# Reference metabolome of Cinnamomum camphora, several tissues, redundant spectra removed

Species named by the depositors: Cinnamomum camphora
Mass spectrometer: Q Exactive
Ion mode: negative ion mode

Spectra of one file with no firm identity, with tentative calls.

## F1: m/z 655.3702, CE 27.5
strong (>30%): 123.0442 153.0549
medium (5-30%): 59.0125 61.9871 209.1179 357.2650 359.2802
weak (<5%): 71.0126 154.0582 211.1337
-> Ranked ion formulas (unconfirmed): C35H51N4O8- 0.11.

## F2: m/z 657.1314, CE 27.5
strong (>30%): 109.0285 123.0077 137.0236 [C7H5O3-] 139.0028 151.0027 154.9977 166.9976 178.9976 181.0133 259.0247 [C13H7O6-] 287.0201 315.0143 331.0090 521.1121 657.1323 [precursor]
medium (5-30%): 177.0187 [C9H5O4-] 203.0347 [C11H7O4-] 243.0288
-> C27H29O19-; most likely C27H30O19 as [M-H]-. No structure assigned.

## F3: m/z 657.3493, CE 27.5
strong (>30%): 209.1178 [C12H17O3-] 211.1334 [C12H19O3-]
medium (5-30%): 183.1383 [C11H19O2-] 212.1367 227.1285 [C12H19O4-] 253.0927 [C9H17O8-]
weak (<5%): 210.1213 447.2237 [C21H35O10-]
-> C33H53O13-; most likely C33H54O13 as [M-H]-. No structure assigned.
